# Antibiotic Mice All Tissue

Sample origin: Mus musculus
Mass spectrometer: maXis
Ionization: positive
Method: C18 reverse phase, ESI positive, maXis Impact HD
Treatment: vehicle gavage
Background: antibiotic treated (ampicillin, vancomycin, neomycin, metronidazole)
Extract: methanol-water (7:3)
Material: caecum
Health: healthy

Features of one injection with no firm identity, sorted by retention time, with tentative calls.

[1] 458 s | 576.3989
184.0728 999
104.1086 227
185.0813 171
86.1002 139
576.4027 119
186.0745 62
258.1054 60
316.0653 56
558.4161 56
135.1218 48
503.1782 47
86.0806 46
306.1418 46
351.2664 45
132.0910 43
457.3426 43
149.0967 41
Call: Likely the lipid LPC 22:2 or its isomer PC O-22:2 (C30H58NO7P, [M+H]+).
Peak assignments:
  149.0967: C10H13O+
  184.0728: C5H15NO4P+
  185.0813: C9H13O4+
  351.2664: C18H40O4P+
  457.3426: C26H50O4P+
  576.4027: C30H59NO7P+ (precursor)

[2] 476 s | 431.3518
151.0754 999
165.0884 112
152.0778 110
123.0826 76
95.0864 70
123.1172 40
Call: Formula candidates: C28H47O3+, score 0.60. If C28H47O3+: fragments: 151.0754 C9H11O2+, 123.1172 C9H15+, 95.0864 C7H11+. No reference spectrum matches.

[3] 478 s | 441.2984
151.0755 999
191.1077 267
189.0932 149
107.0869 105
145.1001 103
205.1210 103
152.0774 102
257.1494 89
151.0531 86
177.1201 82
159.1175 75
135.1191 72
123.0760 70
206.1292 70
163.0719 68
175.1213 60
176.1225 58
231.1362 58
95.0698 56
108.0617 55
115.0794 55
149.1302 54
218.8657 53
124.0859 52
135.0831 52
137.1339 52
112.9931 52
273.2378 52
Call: Tentative composition C28H41O4+.
Peak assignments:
  145.1001: C11H13+
  151.0531: C12H7+
  151.0755: C9H11O2+
  159.1175: C12H15+
  191.1077: C12H15O2+
  205.1210: C13H17O2+
  231.1362: C15H19O2+

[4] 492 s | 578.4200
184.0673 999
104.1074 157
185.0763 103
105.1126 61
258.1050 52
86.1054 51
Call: Tentative composition C30H61NO7P+. A better scan would help confirm this. Some main peaks are unassigned, so the spectrum may be mixed.

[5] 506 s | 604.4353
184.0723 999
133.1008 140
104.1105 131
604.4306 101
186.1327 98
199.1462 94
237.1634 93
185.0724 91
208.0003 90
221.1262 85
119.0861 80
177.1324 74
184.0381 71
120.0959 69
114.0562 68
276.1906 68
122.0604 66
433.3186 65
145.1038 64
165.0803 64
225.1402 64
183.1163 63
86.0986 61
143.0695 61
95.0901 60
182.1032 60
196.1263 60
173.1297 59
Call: Likely the lipid LPC 24:2 or its isomer PC O-24:2 (C32H62NO7P, [M+H]+).
Peak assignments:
  119.0861: C9H11+
  122.0604: C7H8NO+
  133.1008: C10H13+
  143.0695: C7H11O3+
  183.1163: C14H15+
  184.0723: C5H15NO4P+
  208.0003: C5H7NO6P+
  237.1634: C18H21+
  604.4306: C32H63NO7P+ (precursor)

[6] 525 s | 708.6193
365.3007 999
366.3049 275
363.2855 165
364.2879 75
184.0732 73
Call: Tentative composition C42H84NaO6+. The selected precursor is its M+1 isotope peak.

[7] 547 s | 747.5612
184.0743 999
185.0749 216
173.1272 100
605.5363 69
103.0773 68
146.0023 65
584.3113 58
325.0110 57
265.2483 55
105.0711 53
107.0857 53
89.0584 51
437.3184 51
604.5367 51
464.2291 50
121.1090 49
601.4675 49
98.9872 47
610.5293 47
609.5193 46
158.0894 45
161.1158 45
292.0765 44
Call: A weak lead: PC 32:2, C40H76NO8P, [M+NH4]+.
Peak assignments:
  107.0857: C8H11+
  173.1272: C8H17N2O2+
  610.5293: C37H73NO3P+

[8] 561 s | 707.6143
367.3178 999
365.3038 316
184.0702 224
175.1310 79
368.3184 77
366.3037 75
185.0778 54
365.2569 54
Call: Tentative composition C42H84NaO6+.
Possible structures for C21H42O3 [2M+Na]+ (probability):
  Propylene glycol monostearate, CCCCCCCCCCCCCCCCCC(=O)OCC(C)O 0.17
  methyl 3-hydroxy-10,17-dimethyloctadecanoate, COC(=O)CC(O)CCCCCCC(C)CCCCCCC(C)C 0.03
  something else 0.80
Peak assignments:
  185.0778: C7H14NaO4+

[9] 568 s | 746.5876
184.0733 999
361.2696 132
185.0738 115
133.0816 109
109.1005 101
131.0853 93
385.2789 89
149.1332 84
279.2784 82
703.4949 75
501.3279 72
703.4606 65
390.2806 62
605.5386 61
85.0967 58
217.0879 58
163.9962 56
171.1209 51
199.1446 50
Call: By mass alone: 149.1332 C11H17+, 131.0853 C10H11+. No formula scored well. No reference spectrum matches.

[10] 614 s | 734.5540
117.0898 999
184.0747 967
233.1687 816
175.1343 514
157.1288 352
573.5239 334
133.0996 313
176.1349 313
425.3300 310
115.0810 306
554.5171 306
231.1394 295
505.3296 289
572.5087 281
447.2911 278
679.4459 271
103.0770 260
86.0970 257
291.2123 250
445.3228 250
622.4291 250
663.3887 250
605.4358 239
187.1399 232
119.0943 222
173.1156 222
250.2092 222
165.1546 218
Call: By mass alone: 86.0970 C5H12N+. No formula scored well. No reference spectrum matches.

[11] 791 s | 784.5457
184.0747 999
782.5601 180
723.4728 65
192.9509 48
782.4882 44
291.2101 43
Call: C43H79NO9P+; most likely C43H78NO9P as [M+H]+. No structure assigned.
Peak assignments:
  184.0747: C12H10NO+
